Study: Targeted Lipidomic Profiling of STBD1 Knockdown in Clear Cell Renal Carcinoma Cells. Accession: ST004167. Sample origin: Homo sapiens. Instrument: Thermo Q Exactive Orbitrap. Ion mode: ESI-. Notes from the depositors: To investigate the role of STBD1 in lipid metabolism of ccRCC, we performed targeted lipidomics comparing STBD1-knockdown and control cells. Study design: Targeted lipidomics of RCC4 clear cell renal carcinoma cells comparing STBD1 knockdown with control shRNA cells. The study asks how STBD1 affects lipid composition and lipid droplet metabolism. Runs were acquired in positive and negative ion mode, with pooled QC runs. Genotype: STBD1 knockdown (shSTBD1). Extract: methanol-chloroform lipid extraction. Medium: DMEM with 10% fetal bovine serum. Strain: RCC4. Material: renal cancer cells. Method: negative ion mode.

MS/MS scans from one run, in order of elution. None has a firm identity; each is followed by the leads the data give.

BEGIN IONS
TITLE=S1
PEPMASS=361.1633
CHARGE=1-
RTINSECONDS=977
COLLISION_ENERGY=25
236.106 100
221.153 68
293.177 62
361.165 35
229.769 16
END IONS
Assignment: The ion is C18H26NaO6-. This ion alone may not settle the call.

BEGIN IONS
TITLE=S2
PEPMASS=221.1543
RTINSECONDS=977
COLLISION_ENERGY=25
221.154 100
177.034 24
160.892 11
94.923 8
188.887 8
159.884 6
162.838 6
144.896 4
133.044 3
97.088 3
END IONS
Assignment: Reads as inorganic or metal-containing ion. This scan alone may not settle the call.

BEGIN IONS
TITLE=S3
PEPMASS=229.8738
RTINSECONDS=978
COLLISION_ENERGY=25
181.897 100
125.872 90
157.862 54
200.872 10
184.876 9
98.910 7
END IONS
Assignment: Reads as inorganic or metal-containing ion.

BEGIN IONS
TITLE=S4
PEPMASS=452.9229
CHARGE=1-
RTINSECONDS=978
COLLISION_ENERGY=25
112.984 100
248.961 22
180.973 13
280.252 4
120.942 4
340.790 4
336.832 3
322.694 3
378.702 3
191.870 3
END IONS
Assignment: Reads as inorganic or metal-containing ion.

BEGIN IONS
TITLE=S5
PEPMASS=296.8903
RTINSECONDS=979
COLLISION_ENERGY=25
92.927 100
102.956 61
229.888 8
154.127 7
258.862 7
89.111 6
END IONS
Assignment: Likely salt cluster ion: C3H3O6Cl2Na4-. This scan alone may not settle the call.

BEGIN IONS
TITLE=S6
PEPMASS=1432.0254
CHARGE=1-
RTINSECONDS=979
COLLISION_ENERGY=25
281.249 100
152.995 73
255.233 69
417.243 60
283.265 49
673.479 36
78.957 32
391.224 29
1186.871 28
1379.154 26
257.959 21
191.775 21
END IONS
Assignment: Best ion formula, uncertain: C79H149O17P2-. This scan alone may not settle the call.
Peak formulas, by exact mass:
  152.995 = C3H6O5P-
  255.233 = C16H31O2-
  281.249 = C18H33O2-
  283.265 = C18H35O2-
  417.243 = C28H33O3-

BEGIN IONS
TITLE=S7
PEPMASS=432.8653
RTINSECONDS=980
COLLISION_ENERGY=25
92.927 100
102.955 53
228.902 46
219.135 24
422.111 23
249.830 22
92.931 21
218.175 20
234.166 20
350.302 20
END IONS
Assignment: Reads as inorganic or metal-containing ion.

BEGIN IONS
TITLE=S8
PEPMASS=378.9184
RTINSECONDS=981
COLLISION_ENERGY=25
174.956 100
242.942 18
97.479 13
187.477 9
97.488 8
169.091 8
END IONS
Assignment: Reads as inorganic or metal-containing ion. This scan alone may not settle the call.

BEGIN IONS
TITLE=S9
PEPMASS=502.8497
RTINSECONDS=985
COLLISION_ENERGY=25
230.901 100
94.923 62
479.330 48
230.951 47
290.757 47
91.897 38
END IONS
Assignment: Reads as inorganic or metal-containing ion.

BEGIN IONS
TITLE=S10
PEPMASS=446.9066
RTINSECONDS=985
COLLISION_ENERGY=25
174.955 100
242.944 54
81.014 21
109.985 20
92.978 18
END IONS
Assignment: Reads as inorganic or metal-containing ion.

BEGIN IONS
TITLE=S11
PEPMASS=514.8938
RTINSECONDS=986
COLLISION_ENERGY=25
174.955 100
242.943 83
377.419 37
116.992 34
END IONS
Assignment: Reads as inorganic or metal-containing ion.

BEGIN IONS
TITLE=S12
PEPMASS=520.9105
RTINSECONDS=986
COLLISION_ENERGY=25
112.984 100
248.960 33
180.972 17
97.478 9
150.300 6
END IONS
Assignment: Reads as inorganic or metal-containing ion.

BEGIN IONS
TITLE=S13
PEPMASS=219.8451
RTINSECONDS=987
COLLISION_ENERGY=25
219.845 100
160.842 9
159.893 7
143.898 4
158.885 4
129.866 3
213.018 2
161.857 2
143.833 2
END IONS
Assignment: Reads as inorganic or metal-containing ion.

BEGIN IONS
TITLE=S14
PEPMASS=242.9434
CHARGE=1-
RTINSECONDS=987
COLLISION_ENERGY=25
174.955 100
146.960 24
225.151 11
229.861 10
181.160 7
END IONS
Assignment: Reads as inorganic or metal-containing ion. This scan alone may not settle the call. The spectrum may be mixed.

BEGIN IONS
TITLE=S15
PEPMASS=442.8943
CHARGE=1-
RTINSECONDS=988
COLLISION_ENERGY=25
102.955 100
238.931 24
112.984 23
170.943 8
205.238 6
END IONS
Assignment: Reads as inorganic or metal-containing ion.
